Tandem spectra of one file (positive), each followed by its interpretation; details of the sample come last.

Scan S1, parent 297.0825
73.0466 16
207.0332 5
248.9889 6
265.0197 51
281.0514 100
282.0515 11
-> Likely siloxane background ion. (p = 0.95). RT = 158 s

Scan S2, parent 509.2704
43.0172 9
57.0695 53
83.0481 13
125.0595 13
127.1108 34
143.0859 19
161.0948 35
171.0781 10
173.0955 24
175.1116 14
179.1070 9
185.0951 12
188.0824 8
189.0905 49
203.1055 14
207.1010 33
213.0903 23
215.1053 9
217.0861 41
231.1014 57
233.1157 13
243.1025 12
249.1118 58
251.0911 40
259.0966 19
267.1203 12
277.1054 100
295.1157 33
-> Ion formula probably C27H41O9+. This scan alone may not settle the call. (p = 0.63). RT = 156 s.
Peak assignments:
- 43.0172: C2H3O+
- 57.0695: C4H9+
- 83.0481: C5H7O+
- 125.0595: C7H9O2+
- 127.1108: C8H15O+
- 143.0859: C11H11+
- 161.0948: C11H13O+
- 173.0955: C12H13O+
- 175.1116: C12H15O+
- 179.1070: C11H15O2+
- 185.0951: C13H13O+
- 189.0905: C12H13O2+
- 203.1055: C13H15O2+
- 207.1010: C12H15O3+
- 213.0903: C14H13O2+
- 215.1053: C14H15O2+
- 217.0861: C13H13O3+
- 231.1014: C14H15O3+
- 233.1157: C14H17O3+
- 243.1025: C15H15O3+
- 249.1118: C14H17O4+
- 251.0911: C13H15O5+
- 259.0966: C15H15O4+
- 267.1203: C14H19O5+
- 277.1054: C15H17O5+
- 295.1157: C15H19O6+

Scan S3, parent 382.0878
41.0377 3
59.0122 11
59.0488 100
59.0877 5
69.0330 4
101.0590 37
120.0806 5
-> By mass alone: 59.0488 C3H7O+, 59.0122 C2H3O2+. RT = 156 s

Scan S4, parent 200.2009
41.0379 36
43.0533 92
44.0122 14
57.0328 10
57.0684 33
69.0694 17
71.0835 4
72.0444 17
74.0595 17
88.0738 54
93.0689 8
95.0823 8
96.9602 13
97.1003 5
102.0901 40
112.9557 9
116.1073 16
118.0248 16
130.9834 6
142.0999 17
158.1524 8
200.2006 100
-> Tentatively Dodecanamide, CCCCCCCCCCCC(N)=O or a related isomer (C12H25NO, [M+H]+). (p = 0.59). RT = 157 s.
Candidates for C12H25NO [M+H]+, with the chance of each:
- Dodecanamide, CCCCCCCCCCCC(N)=O 59%
- none of these 41%
Peak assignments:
- 41.0379: C3H5+
- 43.0533: C3H7+
- 44.0122: CH2NO+
- 57.0328: C3H5O+
- 69.0694: C5H9+
- 72.0444: C3H6NO+
- 74.0595: C3H8NO+
- 93.0689: C7H9+
- 97.1003: C7H13+
- 102.0901: C5H12NO+
- 116.1073: C6H14NO+
- 158.1524: C9H20NO+
- 200.2006: precursor

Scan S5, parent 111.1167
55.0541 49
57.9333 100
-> Composition C8H15+; not identified further. This scan alone may not settle the call. Some main peaks are unassigned, so the spectrum may be mixed. RT = 147 s

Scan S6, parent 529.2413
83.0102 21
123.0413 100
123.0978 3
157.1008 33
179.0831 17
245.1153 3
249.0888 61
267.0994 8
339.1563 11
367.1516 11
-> Ion formula probably C27H38NaO9+. (p = 0.57). RT = 172 s.
Candidates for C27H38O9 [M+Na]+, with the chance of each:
- CC=C(C)C(=O)OC1C=C(C)C2C3OC(=O)C(C)(O)C3C(OC(=O)C(C)CC)CC(C)(OC(C)=O)C12 21%
- none of these 79%
Peak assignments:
- 83.0102: C2H4NaO2+
- 123.0413: C5H8NaO2+
- 157.1008: C12H13+
- 367.1516: C20H24NaO5+

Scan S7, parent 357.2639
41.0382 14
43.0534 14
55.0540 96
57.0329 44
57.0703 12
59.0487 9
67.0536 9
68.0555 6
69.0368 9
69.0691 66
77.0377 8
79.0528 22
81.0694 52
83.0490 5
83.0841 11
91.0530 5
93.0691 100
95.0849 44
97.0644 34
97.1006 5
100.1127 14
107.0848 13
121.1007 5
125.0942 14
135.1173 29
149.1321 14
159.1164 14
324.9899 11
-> Ion formula probably C20H37O5+. (p = 0.75). RT = 175 s.
Peak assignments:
- 41.0382: C3H5+
- 43.0534: C3H7+
- 55.0540: C4H7+
- 57.0329: C3H5O+
- 57.0703: C4H9+
- 59.0487: C3H7O+
- 67.0536: C5H7+
- 69.0691: C5H9+
- 77.0377: C6H5+
- 81.0694: C6H9+
- 83.0490: C5H7O+
- 83.0841: C6H11+
- 91.0530: C7H7+
- 93.0691: C7H9+
- 95.0849: C7H11+
- 97.0644: C6H9O+
- 97.1006: C7H13+
- 107.0848: C8H11+
- 121.1007: C9H13+
- 135.1173: C10H15+
- 149.1321: C11H17+
- 159.1164: C12H15+

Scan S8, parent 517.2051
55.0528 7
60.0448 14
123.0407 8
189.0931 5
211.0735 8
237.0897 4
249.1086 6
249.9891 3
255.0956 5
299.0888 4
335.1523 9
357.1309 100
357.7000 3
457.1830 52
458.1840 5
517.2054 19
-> Precursor loses C2H4O2 to 457.1830. By mass alone: 60.0448 C2H6NO+. RT = 145 s

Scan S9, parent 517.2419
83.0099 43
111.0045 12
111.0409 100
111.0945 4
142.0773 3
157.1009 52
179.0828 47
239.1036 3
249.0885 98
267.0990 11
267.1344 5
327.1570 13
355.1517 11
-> Ion C26H38NaO9+, likely [M+Na]+ of C26H38O9; structure open. Another ion of the same compound would help confirm this. (p = 0.76). RT = 165 s.
Peak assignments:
- 83.0099: C2H4NaO2+
- 111.0045: C3H4NaO3+
- 111.0409: C4H8NaO2+
- 157.1009: C12H13+
- 267.1344: C16H20NaO2+
- 355.1517: C19H24NaO5+

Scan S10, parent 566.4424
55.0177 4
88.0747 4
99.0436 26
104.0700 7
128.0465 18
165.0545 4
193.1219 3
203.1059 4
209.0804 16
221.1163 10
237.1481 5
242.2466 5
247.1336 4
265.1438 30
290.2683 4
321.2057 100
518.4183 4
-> Tentative formulas, best first: C33H60NO6+, score 0.77. Under C33H60NO6+: fragments: 518.4183 C32H56NO4+, 321.2057 C19H29O4+, 290.2683 C16H36NO3+, 265.1438 C15H21O4+, 242.2466 C15H32NO+, 237.1481 C14H21O3+, 221.1163 C13H17O3+, 209.0804 C11H13O4+, 203.1059 C13H15O2+, 99.0436 C5H7O2+, 55.0177 C3H3O+. RT = 140 s

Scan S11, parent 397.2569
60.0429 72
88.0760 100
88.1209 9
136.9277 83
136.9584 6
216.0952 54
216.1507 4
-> Ion formula probably C22H37O6+. This scan alone may not settle the call. Some main peaks are unassigned, so the spectrum may be mixed. RT = 169 s

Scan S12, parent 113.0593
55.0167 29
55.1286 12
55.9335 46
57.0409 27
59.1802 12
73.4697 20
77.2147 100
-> Ion formula probably C6H9O2+. Some main peaks are unassigned, so the spectrum may be mixed. RT = 138 s

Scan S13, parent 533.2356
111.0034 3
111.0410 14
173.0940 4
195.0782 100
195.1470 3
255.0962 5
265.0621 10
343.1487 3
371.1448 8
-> Composition C26H38NaO10+; not identified further. This scan alone may not settle the call. (p = 0.90). RT = 165 s.
Peak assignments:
- 111.0410: C4H8NaO2+
- 195.0782: C12H12NaO+
- 371.1448: C19H24NaO6+

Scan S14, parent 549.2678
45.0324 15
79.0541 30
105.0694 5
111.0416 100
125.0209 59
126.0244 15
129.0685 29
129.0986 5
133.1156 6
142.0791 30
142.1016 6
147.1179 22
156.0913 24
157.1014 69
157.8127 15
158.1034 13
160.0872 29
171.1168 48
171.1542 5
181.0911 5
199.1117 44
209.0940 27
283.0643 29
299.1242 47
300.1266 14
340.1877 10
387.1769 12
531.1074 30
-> Ion formula probably C27H42NaO10+. This scan alone may not settle the call. (p = 0.69). RT = 176 s.
Peak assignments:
- 45.0324: C2H5O+
- 79.0541: C6H7+
- 105.0694: C8H9+
- 111.0416: C4H8NaO2+
- 125.0209: C4H6NaO3+
- 129.0685: C10H9+
- 157.1014: C12H13+
- 160.0872: C11H12O+•
- 171.1168: C13H15+
- 199.1117: C14H15O+
- 299.1242: C16H20NaO4+
- 387.1769: C20H28NaO6+

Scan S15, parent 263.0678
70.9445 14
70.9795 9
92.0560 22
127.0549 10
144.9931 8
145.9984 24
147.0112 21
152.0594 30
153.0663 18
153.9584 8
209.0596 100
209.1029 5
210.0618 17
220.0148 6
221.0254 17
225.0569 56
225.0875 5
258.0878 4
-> Tentatively Methyl 2-benzoylbenzoate, COC(=O)c1ccccc1C(=O)c1ccccc1 (C15H12O3, [M+Na]+). RT = 132 s

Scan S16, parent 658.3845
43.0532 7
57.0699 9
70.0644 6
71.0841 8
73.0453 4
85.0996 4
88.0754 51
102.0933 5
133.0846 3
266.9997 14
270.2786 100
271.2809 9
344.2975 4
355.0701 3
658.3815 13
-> By mass alone: 88.0754 C4H10NO+, 70.0644 C4H8N+, 57.0699 C4H9+, 43.0532 C3H7+. RT = 179 s

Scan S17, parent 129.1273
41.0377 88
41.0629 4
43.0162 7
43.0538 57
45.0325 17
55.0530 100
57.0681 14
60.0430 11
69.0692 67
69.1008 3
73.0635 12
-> Ion C8H17O+, likely [M+H]+ of C8H16O; structure open. (p = 0.75). RT = 140 s.
Candidates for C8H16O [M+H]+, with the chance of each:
- Octanal, CCCCCCCC=O 13%
- 2-Ethylhexanal, CCCCC(C=O)CC 6%
- none of these 81%
Peak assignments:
- 41.0377: C3H5+
- 43.0538: C3H7+
- 45.0325: C2H5O+
- 55.0530: C4H7+
- 69.0692: C5H9+
- 73.0635: C4H9O+

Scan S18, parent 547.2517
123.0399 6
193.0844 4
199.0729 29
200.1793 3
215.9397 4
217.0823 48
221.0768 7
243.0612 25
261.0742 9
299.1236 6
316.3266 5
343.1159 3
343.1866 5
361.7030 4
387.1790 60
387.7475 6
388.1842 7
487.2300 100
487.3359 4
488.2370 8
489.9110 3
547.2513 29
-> Ion formula probably C27H40NaO10+. (p = 0.59). RT = 178 s.
Peak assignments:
- 199.0729: C11H12NaO2+
- 217.0823: C11H14NaO3+
- 221.0768: C10H14NaO4+
- 243.0612: C12H12NaO4+
- 299.1236: C16H20NaO4+
- 343.1866: C19H28NaO4+
- 487.2300: C25H36NaO8+
- 547.2513: precursor

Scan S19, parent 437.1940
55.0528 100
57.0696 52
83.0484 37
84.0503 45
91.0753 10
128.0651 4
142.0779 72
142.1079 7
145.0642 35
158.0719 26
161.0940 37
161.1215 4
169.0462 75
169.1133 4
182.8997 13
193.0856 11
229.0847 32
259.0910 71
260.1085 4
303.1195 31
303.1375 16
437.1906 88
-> Ion formula probably C24H30NaO6+. This scan alone may not settle the call. (p = 0.84). RT = 145 s.
Peak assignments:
- 57.0696: C4H9+
- 83.0484: C5H7O+
- 91.0753: C4H11O2+
- 142.0779: C11H10+•
- 145.0642: C10H9O+
- 158.0719: C11H10O+•
- 161.0940: C9H14NaO+
- 169.0462: C6H10NaO4+
- 193.0856: C11H13O3+
- 229.0847: C14H13O3+
- 303.1195: C15H20NaO5+
- 303.1375: C21H19O2+
- 437.1906: precursor

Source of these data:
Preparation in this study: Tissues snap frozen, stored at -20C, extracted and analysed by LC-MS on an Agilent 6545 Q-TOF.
This injection: run type: standard
Title: Thapsia Chemical Defense
